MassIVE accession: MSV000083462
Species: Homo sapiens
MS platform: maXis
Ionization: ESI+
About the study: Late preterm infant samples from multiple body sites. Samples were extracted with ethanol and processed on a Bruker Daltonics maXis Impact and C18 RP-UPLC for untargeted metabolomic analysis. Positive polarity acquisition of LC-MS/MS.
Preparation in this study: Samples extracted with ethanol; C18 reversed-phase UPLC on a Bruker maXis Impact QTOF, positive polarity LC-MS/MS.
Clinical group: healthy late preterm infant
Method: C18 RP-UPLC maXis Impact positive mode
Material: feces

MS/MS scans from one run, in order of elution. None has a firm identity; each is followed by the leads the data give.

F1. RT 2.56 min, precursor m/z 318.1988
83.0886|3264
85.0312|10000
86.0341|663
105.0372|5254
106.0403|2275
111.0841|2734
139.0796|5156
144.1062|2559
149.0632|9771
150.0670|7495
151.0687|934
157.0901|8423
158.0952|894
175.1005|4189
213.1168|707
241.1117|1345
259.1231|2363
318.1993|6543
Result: Neutral losses: C3H9N to 259.1231. No confident formula. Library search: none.

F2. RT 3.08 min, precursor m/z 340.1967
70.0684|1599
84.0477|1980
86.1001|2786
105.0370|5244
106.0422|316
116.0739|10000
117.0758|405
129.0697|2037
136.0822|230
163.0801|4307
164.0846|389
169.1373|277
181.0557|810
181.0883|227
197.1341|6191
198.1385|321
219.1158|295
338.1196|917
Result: Best ion formula, uncertain: C15H26N5O4+. The call may need more than this one scan. Much of the strong signal is not assigned to this ion.

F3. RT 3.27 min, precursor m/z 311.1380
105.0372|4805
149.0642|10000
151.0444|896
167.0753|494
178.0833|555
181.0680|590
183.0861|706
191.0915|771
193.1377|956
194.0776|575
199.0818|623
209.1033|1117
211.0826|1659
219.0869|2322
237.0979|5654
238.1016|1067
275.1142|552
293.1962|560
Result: Ion formula C16H20N2NaO3+; adduct and structure open. This ion alone may not settle the call. Much of the strong signal is not assigned to this ion.

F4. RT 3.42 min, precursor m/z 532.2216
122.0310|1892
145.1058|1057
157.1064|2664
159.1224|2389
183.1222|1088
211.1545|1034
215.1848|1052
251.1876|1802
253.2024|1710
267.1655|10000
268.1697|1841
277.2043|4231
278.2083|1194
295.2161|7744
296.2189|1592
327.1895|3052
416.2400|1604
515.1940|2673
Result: Neutral losses: NH3 to 515.1940. No confident formula. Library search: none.

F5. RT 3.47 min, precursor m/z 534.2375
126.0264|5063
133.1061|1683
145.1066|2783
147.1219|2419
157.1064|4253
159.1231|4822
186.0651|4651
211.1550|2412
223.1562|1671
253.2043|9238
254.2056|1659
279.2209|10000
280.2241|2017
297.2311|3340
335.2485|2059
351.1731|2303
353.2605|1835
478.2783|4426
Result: No confident formula. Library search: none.

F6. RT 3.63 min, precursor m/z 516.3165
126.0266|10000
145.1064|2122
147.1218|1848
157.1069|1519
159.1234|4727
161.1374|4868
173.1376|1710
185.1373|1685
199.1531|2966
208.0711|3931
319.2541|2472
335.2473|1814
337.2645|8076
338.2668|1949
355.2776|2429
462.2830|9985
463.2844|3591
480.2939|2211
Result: Neutral losses: 2 H2O to 480.2939, 3 H2O to 462.2830. No confident formula. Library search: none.

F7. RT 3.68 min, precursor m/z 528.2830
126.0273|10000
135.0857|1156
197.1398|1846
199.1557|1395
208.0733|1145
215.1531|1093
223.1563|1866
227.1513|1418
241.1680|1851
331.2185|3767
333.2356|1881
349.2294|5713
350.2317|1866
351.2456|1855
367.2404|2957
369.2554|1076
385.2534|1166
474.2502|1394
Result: Neutral losses: 3 H2O to 474.2502. No confident formula. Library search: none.

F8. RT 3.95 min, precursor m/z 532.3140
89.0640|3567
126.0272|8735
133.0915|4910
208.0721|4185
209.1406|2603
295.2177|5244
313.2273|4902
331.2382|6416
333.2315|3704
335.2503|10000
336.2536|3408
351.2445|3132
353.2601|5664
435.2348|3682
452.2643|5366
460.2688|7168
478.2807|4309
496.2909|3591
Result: Neutral losses: 2 H2O to 496.2909, 3 H2O to 478.2807. No confident formula. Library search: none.
